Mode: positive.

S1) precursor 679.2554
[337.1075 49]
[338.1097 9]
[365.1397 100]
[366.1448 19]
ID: Tentative formulas, best first: C40H39O10+ (83% of fragment height). Elutes at 503 s.

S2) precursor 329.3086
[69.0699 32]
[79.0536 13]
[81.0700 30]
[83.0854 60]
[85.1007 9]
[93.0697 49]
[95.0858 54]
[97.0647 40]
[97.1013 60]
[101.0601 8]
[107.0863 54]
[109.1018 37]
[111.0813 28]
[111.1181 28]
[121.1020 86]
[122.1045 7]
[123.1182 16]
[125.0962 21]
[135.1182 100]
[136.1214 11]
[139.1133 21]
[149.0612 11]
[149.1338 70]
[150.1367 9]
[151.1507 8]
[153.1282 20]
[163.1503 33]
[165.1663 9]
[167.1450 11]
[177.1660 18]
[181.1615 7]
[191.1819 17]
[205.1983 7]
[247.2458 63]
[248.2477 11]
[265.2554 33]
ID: [M+H]+ of C20H40O3; a weak lead is ethyl 9-hydroxyoctadecanoate, CCCCCCCCCC(O)CCCCCCCC(=O)OCC or something close to it. Elutes at 509 s.
Peak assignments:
69.0699 C5H9+
79.0536 C6H7+
81.0700 C6H9+
83.0854 C6H11+
85.1007 C6H13+
93.0697 C7H9+
95.0858 C7H11+
97.0647 C6H9O+
97.1013 C7H13+
101.0601 C5H9O2+
107.0863 C8H11+
109.1018 C8H13+
111.0813 C7H11O+
111.1181 C8H15+
121.1020 C9H13+
123.1182 C9H15+
125.0962 C8H13O+
135.1182 C10H15+
139.1133 C9H15O+
149.1338 C11H17+
153.1282 C10H17O+
163.1503 C12H19+
165.1663 C12H21+
167.1450 C11H19O+
177.1660 C13H21+
247.2458 C18H31+ loss of C2H10O3
265.2554 C18H33O+ loss of C2H8O2
Candidates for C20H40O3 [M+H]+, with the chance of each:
ethyl 18-hydroxyoctadecanoate, CCOC(=O)CCCCCCCCCCCCCCCCCO, p=7%
ethyl 12-hydroxyoctadecanoate, CCCCCCC(O)CCCCCCCCCCC(=O)OCC, p=5%
ethyl 10-hydroxyoctadecanoate, CCCCCCCCC(O)CCCCCCCCC(=O)OCC, p=3%
ethyl 9-hydroxyoctadecanoate, CCCCCCCCCC(O)CCCCCCCC(=O)OCC, p=3%
other, p=82%

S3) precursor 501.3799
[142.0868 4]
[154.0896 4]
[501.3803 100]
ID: The ion is C26H54NaO7+. This ion alone may not settle the call. Elutes at 474 s.

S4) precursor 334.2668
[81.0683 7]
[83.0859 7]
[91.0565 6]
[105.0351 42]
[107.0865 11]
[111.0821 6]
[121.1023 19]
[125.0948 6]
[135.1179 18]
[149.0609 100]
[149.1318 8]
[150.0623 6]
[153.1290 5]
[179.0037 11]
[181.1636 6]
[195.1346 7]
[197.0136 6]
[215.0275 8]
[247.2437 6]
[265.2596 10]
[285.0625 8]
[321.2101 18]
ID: Small ions: 121.1023 C9H13+, 107.0865 C8H11+, 83.0859 C6H11+. Elutes at 492 s.

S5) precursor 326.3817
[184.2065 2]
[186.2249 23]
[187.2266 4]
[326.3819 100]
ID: The ion is C22H48N+. This scan alone may not settle the call. Elutes at 475 s.

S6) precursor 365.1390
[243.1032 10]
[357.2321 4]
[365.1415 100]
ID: Ion formula probably C20H22NaO5+. This scan alone may not settle the call. Elutes at 518 s.
Peak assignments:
243.1032 C15H15O3+
365.1415 precursor

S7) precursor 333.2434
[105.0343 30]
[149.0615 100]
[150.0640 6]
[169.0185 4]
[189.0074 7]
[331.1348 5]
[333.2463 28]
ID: Ion formula probably C21H33O3+. Elutes at 485 s.
Peak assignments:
105.0343 C7H5O+
149.0615 C9H9O2+
333.2463 precursor

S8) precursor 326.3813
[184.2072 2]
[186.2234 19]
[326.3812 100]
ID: [M]+ of C22H48N; a weak lead is Didecyl-dimethylammonium, CCCCCCCCCC[N+](C)(C)CCCCCCCCCC or something close to it. Likely class: Organonitrogen compounds. This scan alone may not settle the call. Elutes at 473 s.
Peak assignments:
184.2072 C12H26N+
186.2234 C12H28N+
326.3812 precursor
Candidates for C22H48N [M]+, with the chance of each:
Didecyl-dimethylammonium, CCCCCCCCCC[N+](C)(C)CCCCCCCCCC, p=67%
other, p=33%

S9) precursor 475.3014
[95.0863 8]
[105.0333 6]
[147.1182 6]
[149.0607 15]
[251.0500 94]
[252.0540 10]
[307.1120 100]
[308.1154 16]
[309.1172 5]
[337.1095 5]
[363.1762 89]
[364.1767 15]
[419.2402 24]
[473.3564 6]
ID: Likely formula C28H43O4P ([M+H]+, ion C28H44O4P+). Likely class: Organic phosphoric acids and derivatives. Elutes at 493 s.
Peak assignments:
95.0863 C7H11+
105.0333 C7H5O+
147.1182 C11H15+
307.1120 C16H20O4P+
363.1762 C20H28O4P+
419.2402 C24H36O4P+ loss of C4H8
Candidates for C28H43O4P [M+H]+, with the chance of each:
bis(2,4-ditert-butylphenyl) hydrogen phosphate, CC(C)(C)c1ccc(OP(=O)(O)Oc2ccc(C(C)(C)C)cc2C(C)(C)C)c(C(C)(C)C)c1, p=30%
bis(2,6-ditert-butylphenyl) hydrogen phosphate, CC(C)(C)c1cccc(C(C)(C)C)c1OP(=O)(O)Oc1c(C(C)(C)C)cccc1C(C)(C)C, p=7%
CC(C)(C)CC(C)(C)c1ccc(OP(=O)(O)Oc2ccc(C(C)(C)CC(C)(C)C)cc2)cc1, p=4%
bis(3,5-ditert-butylphenyl) hydrogen phosphate, CC(C)(C)c1cc(OP(=O)(O)Oc2cc(C(C)(C)C)cc(C(C)(C)C)c2)cc(C(C)(C)C)c1, p=3%
other, p=56%

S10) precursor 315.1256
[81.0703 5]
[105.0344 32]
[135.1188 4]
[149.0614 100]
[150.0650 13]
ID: Likely Diethylene glycol dibenzoate, O=C(OCCOCCOC(=O)c1ccccc1)c1ccccc1 or a close isomer (C18H18O5, [M+H]+). Elutes at 501 s.
Peak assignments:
81.0703 C6H9+
105.0344 C7H5O+
135.1188 C10H15+
149.0614 C9H9O2+
Candidates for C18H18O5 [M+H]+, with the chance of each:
Diethylene glycol dibenzoate, O=C(OCCOCCOC(=O)c1ccccc1)c1ccccc1, p=42%
other, p=58%

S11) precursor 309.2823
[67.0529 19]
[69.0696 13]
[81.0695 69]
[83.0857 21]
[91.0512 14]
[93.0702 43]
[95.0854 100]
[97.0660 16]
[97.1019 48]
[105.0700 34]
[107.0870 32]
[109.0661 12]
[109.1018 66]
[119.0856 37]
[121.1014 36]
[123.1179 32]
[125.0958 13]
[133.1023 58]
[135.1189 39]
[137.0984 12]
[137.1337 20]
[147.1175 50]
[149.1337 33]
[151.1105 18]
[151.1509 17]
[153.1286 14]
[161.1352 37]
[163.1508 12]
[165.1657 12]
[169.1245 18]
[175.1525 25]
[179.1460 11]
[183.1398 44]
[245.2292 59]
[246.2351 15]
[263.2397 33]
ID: Likely formula C20H36O2 ([M+H]+, ion C20H37O2+). Likely class: Fatty Acyls. Elutes at 481 s.
Peak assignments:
67.0529 C5H7+
69.0696 C5H9+
81.0695 C6H9+
83.0857 C6H11+
93.0702 C7H9+
95.0854 C7H11+
97.0660 C6H9O+
97.1019 C7H13+
105.0700 C8H9+
107.0870 C8H11+
109.0661 C7H9O+
109.1018 C8H13+
119.0856 C9H11+
121.1014 C9H13+
123.1179 C9H15+
125.0958 C8H13O+
133.1023 C10H13+
135.1189 C10H15+
137.0984 C9H13O+
137.1337 C10H17+
147.1175 C11H15+
149.1337 C11H17+
153.1286 C10H17O+
165.1657 C12H21+
169.1245 C10H17O2+
183.1398 C11H19O2+
245.2292 C18H29+ loss of C2H8O2
263.2397 C18H31O+ loss of C2H6O

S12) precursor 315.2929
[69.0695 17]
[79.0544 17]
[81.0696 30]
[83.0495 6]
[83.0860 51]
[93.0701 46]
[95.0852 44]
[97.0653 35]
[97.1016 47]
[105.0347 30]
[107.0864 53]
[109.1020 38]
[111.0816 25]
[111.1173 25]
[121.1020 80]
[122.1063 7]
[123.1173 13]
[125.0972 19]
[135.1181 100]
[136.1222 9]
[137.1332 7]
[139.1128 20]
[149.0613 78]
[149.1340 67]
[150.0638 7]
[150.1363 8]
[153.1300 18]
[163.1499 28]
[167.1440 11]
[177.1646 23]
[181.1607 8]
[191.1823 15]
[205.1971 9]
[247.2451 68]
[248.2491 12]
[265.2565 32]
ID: Ion formula probably C19H39O3+. This ion alone may not settle the call. Elutes at 491 s.
Peak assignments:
69.0695 C5H9+
79.0544 C6H7+
81.0696 C6H9+
83.0495 C5H7O+
83.0860 C6H11+
93.0701 C7H9+
95.0852 C7H11+
97.0653 C6H9O+
97.1016 C7H13+
107.0864 C8H11+
109.1020 C8H13+
111.0816 C7H11O+
111.1173 C8H15+
121.1020 C9H13+
123.1173 C9H15+
125.0972 C8H13O+
135.1181 C10H15+
137.1332 C10H17+
139.1128 C9H15O+
149.1340 C11H17+
163.1499 C12H19+
167.1440 C11H19O+
247.2451 C18H31+ loss of CH8O3
265.2565 C18H33O+ loss of CH6O2

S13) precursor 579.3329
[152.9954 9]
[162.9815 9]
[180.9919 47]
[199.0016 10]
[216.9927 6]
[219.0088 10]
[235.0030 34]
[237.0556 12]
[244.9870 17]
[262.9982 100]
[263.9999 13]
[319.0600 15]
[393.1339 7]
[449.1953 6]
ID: Ion formula probably C28H52O10P+. This scan alone may not settle the call. Elutes at 496 s.

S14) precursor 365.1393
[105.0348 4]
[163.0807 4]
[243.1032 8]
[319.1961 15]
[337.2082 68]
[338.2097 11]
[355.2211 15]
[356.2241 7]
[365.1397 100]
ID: The ion is C20H22NaO5+. This scan alone may not settle the call. Some main peaks are unassigned, so the spectrum may be mixed. Elutes at 486 s.

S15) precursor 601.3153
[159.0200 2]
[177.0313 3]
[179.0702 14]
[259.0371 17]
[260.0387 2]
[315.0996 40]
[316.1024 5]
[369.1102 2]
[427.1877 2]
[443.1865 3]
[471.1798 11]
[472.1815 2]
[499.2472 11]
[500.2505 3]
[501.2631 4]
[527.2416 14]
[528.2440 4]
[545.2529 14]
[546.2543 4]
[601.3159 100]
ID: Likely formula C28H51O10P ([M+Na]+, ion C28H51NaO10P+). This scan alone may not settle the call. Elutes at 496 s.
Peak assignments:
369.1102 C15H23NaO7P+
427.1877 C19H33NaO7P+
471.1798 C20H33NaO9P+
527.2416 C24H41NaO9P+ loss of C4H10O
545.2529 C24H43NaO10P+ loss of C4H8
601.3159 precursor

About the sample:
Source: Homo sapiens
Mass spectrometer: maXis
Study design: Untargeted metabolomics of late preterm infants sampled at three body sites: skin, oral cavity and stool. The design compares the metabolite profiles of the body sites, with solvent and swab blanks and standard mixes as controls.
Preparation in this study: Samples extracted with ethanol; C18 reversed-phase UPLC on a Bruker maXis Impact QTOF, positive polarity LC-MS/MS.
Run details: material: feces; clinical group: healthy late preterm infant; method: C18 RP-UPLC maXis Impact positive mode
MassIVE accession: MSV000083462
